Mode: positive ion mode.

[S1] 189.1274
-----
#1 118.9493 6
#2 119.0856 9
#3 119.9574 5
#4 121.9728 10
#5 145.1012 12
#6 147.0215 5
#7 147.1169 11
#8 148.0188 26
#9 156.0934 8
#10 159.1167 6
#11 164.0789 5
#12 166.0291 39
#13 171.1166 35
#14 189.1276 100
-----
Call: Composition C13H17O+; not identified further. This ion alone may not settle the call. Retention 7.5 min.

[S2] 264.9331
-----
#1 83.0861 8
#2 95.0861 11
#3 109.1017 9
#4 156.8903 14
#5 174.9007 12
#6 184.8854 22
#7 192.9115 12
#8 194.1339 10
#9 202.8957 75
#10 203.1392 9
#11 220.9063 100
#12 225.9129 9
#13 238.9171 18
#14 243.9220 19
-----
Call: Reads as inorganic or metal-containing ion. A better scan would help confirm this. Retention 9.9 min.

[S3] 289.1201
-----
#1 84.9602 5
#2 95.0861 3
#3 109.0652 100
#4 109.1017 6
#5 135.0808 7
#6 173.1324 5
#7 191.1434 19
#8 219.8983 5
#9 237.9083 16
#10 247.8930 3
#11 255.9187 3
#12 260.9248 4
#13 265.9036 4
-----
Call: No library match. Candidate ion formulas, none certain: C13H22O5P+ 0.33. Precursor loses H3PO4 to 191.1434. Low-mass fragments fit 135.0808 C9H11O+, 109.1017 C8H13+, 109.0652 C7H9O+. Retention 10.5 min.

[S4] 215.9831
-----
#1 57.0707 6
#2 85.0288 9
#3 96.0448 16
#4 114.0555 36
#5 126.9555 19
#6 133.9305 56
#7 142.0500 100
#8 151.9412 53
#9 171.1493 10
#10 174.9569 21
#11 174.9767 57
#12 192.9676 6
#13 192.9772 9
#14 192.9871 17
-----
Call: Reads as inorganic or metal-containing ion. A better scan would help confirm this. Retention 9.6 min.

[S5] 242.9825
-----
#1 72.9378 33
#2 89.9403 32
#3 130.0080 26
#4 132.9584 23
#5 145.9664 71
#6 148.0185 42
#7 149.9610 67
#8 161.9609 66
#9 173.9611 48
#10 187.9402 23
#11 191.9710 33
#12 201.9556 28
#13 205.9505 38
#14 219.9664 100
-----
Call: Reads as inorganic or metal-containing ion. Retention 7.5 min.

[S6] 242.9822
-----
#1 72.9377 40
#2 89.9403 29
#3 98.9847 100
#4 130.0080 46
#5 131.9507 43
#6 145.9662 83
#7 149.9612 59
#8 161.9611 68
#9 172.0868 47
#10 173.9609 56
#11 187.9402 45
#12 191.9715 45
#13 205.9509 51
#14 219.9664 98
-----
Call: Reads as inorganic or metal-containing ion. A better scan would help confirm this. Retention 9.3 min.

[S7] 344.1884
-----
#1 79.0548 7 <C6H7+>
#2 81.0706 7 <C6H9+>
#3 95.0859 7 <C7H11+>
#4 107.0860 7 <C8H11+>
#5 121.1016 10 <C9H13+>
#6 122.0274 18 <C3H8NO2S+>
#7 177.1642 12 <C13H21+>
#8 205.1592 8 <C14H21O+>
#9 217.8592 10
#10 222.1859 8 <C14H24NO+>
#11 240.1967 19 <C14H26NO2+>
#12 244.1369 11 <C12H22NO2S+>
#13 298.1824 8
#14 344.1889 100 <precursor>
-----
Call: Tentative composition C17H30NO4S+. Retention 10.2 min.

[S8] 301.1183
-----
#1 226.0730 4
#2 227.0813 6 <C13H11N2O2+ loss of C3H6O2>
#3 227.1176 10 <C14H15N2O+ loss of C2H2O3>
#4 238.0857 4
#5 240.0893 7
#6 241.0973 21 <C14H13N2O2+ loss of C2H4O2>
#7 255.1126 100 <C15H15N2O2+ loss of CH2O2>
#8 283.1075 21
#9 301.1193 21 <precursor>
-----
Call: Ion C16H17N2O4+, likely [M+H]+ of C16H16N2O4; structure open. Retention 9.5 min.
Ranked candidates for C16H16N2O4 [M+H]+: C=CC1=C(C)C(=CC2=C(C)C(=CCC(=O)O)C(=O)N2)NC1=O (in silico) 5%; C=CC1=C(C)C(=O)NC1=CC1=C(C)C(=CCC(=O)O)C(=O)N1 (in silico) 5%; something else 90%

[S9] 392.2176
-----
#1 70.0658 66 <C4H8N+>
#2 86.0969 12 <C5H12N+>
#3 120.0809 8 <C8H10N+>
#4 136.0757 35 <C8H10NO+>
#5 175.1197 6
#6 176.8506 5
#7 206.0208 5
#8 217.0422 7
#9 229.1548 100 <C11H21N2O3+>
#10 233.1284 17 <C13H17N2O2+>
#11 252.9080 5
#12 261.1229 12
#13 317.7812 5
#14 392.2185 32 <precursor>
-----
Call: Tentatively Tyr-Pro-Ile, CCC(C)C(NC(=O)C1CCCN1C(=O)C(N)Cc1ccc(O)cc1)C(=O)O or a related isomer (C20H29N3O5, [M+H]+). Retention 6.7 min.
Ranked candidates for C20H29N3O5 [M+H]+: Tyr-Pro-Ile, CCC(C)C(NC(=O)C1CCCN1C(=O)C(N)Cc1ccc(O)cc1)C(=O)O 18%; Tyr-Pro-Leu, CC(C)CC(NC(=O)C1CCCN1C(=O)C(N)Cc1ccc(O)cc1)C(=O)O 18%; something else 64%

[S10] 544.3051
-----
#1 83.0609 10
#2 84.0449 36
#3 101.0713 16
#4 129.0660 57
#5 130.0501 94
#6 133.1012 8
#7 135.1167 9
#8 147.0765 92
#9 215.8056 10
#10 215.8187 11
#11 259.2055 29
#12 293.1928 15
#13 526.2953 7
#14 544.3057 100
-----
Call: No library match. Candidate ion formulas, none certain: C26H46N3O7S+ 0.15. Low-mass fragments fit 147.0765 C5H11N2O3+, 135.1167 C10H15+, 133.1012 C10H13+, 130.0501 C5H8NO3+, 129.0660 C5H9N2O2+, 101.0713 C4H9N2O+, 84.0449 C4H6NO+, 83.0609 C4H7N2+. Retention 9.8 min.

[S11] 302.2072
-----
#1 70.0659 17 <C4H8N+>
#2 86.0970 84 <C5H12N+>
#3 114.0554 17 <C5H8NO2+>
#4 116.0710 20 <C5H10NO2+>
#5 130.0656 14 <C9H8N+>
#6 132.0810 17 <C9H10N+>
#7 132.1022 10 <C6H14NO2+>
#8 143.1181 67 <C7H15N2O+>
#9 144.0810 19 <C10H10N+>
#10 159.0918 100 <C10H11N2+>
#11 170.0600 23
#12 171.1127 27 <C8H15N2O2+>
#13 189.1237 12 <C8H17N2O3+>
#14 285.1233 91
-----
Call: Ion C14H28N3O4+, likely [M+H]+ of C14H27N3O4; structure open. Retention 6.8 min.

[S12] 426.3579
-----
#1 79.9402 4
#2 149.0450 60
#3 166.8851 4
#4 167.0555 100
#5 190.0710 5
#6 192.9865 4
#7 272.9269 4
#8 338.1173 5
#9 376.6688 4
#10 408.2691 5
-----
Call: Reads as siloxane background ion. Retention 9.6 min.

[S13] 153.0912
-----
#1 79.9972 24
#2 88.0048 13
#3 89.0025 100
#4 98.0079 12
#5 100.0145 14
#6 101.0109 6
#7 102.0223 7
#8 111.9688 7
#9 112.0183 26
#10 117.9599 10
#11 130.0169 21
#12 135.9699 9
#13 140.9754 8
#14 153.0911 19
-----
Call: Tentative composition C9H13O2+. Much of the strong signal is not assigned to this ion. Retention 9.4 min.

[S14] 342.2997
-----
#1 60.0451 96 <C2H6NO+>
#2 67.0549 6 <C5H7+>
#3 81.0705 8 <C6H9+>
#4 88.0762 100 <C4H10NO+>
#5 95.0861 16 <C7H11+>
#6 106.0502 14 <C3H8NO3+>
#7 109.1015 8 <C8H13+>
#8 143.0982 6
#9 217.8575 8
#10 280.2635 43 <C18H34NO+ loss of C2H6O2>
#11 298.2742 43 <C18H36NO2+ loss of C2H4O>
#12 324.0699 7
#13 324.2169 8
#14 342.3004 87 <precursor>
-----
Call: Tentative composition C20H40NO3+. Retention 11.5 min.

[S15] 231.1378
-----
#1 128.9509 7
#2 161.0966 5 <C11H13O+ loss of C4H6O>
#3 171.0802 11 <C12H11O+ loss of C3H8O>
#4 189.0911 100 <C12H13O2+ loss of C3H6>
#5 190.0141 4
#6 208.0239 4
#7 220.0299 3
#8 231.1377 18 <precursor>
-----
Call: Ion C15H19O2+, likely [M+H]+ of C15H18O2; structure open. Retention 8.7 min.

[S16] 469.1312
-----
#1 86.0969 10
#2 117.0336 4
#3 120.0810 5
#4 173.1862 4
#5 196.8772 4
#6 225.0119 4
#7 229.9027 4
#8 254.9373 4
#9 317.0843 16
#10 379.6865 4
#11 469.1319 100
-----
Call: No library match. No confident formula. Low-mass fragments fit 120.0810 C8H10N+, 86.0969 C5H12N+. Retention 7.7 min.

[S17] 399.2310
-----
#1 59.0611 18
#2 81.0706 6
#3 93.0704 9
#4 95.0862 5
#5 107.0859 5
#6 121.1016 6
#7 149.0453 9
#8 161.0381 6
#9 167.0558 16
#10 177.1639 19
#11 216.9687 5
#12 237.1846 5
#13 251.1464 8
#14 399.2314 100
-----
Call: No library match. No confident formula. Low-mass fragments fit 121.1016 C9H13+, 107.0859 C8H11+, 95.0862 C7H11+, 93.0704 C7H9+, 81.0706 C6H9+, 59.0611 C2H7N2+. Retention 11.6 min.

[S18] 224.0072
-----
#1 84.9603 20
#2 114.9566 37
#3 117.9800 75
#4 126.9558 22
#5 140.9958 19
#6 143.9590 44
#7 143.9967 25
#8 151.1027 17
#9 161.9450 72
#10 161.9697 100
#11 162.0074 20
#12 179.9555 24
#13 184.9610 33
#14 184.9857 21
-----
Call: Reads as inorganic or metal-containing ion. Retention 10.3 min.

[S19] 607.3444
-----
#1 86.0970 61 <C5H12N+>
#2 120.0810 37 <C8H10N+>
#3 130.0653 12 <C9H8N+>
#4 175.0868 14 <C10H11N2O+>
#5 187.1440 11 <C9H19N2O2+>
#6 215.1395 21 <C10H19N2O3+>
#7 217.0974 18 <C12H13N2O2+>
#8 233.1495 13 <C10H21N2O4+>
#9 234.1238 100 <C12H16N3O2+>
#10 262.1186 65 <C13H16N3O3+>
#11 316.1657 16 <C17H22N3O3+>
#12 357.1927 10
#13 375.2029 55
#14 476.2506 11 <C23H34N5O6+>
-----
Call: Tentatively CCC(C)C(NC(=O)C(CC(C)C)NC(=O)C(Cc1ccccc1)NC(=O)C(N)CC(N)=O)C(=O)NC(C(=O)O)C(C)O or a related isomer (C29H46N6O8, [M+H]+). Retention 7.9 min.

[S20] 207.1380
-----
#1 115.9644 66
#2 119.0857 7 <C9H11+ loss of C4H8O2>
#3 123.0808 18 <C8H11O+ loss of C5H8O>
#4 123.1173 8 <C9H15+ loss of C4H4O2>
#5 133.9749 11
#6 147.1167 7 <C11H15+ loss of C2H4O2>
#7 149.0963 22 <C10H13O+ loss of C3H6O>
#8 151.0755 19 <C9H11O2+ loss of C4H8>
#9 161.1319 7
#10 165.1273 7 <C11H17O+ loss of C2H2O>
#11 165.9911 7
#12 184.0022 13
#13 189.1275 32 <C13H17O+ loss of H2O>
#14 207.1380 100 <precursor>
-----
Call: Composition C13H19O2+; not identified further. Retention 10.3 min.

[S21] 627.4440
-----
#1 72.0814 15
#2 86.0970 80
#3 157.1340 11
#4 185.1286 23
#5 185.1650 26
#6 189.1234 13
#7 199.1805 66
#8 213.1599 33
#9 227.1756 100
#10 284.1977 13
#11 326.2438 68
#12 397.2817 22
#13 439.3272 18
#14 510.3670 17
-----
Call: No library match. Candidate ion formulas, none certain: C31H59N6O7+ 0.11. Low-mass fragments fit 157.1340 C8H17N2O+, 86.0970 C5H12N+, 72.0814 C4H10N+. Retention 8.3 min.

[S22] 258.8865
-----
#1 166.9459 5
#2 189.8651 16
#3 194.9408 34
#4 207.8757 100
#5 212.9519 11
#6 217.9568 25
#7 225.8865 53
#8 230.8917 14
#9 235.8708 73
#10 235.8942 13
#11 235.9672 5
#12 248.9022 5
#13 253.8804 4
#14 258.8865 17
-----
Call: Reads as iron adduct ion (Fe2C4H5NO5+). Retention 11.2 min.

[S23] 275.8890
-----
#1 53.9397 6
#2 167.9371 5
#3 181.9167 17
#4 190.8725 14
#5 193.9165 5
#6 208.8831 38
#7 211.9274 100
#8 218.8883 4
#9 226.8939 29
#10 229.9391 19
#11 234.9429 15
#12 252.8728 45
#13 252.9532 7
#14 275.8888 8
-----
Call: Reads as inorganic or metal-containing ion. Retention 9.7 min.

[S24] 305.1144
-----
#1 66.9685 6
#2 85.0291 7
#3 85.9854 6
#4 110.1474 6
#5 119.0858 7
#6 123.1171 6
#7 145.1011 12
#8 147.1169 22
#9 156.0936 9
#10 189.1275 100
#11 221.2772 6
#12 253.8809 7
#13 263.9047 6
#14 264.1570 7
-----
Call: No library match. Candidate ion formulas, none certain: C13H22O6P+ 0.11; C18H18NaO3+ 0.08. Low-mass fragments fit 147.1169 C11H15+, 145.1011 C11H13+, 123.1171 C9H15+, 119.0858 C9H11+, 85.0291 C4H5O2+. Retention 9.2 min.

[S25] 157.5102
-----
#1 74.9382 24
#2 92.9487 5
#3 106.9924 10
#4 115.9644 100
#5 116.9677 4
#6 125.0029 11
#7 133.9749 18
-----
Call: Reads as inorganic or metal-containing ion. Retention 11.1 min.

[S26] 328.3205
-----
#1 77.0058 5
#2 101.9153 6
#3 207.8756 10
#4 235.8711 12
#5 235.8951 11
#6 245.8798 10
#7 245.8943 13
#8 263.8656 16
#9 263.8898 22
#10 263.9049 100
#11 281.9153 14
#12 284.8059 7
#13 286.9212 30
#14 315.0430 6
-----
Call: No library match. No confident formula. Retention 11.3 min.

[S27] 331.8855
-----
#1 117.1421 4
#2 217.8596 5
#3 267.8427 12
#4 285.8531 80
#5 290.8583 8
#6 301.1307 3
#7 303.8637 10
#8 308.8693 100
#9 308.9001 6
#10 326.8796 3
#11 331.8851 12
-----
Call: Reads as inorganic or metal-containing ion. Retention 11.5 min.

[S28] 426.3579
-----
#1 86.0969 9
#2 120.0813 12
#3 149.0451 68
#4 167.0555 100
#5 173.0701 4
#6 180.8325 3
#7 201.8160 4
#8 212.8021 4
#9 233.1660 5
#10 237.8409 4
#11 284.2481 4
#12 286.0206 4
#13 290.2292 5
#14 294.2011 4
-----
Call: Reads as siloxane background ion. Retention 8.2 min.

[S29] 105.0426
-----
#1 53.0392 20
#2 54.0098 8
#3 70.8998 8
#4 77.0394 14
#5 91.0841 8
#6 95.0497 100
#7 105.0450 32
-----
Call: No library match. No confident formula. Low-mass fragments fit 53.0392 C4H5+. Retention 7.7 min.

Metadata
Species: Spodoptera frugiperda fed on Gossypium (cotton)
MS platform: Q Exactive
Preparation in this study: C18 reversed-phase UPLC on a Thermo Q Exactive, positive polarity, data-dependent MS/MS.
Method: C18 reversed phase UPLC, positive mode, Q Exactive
Material: larval midgut content
Title: Massive Cotton pos gutcontent faeces
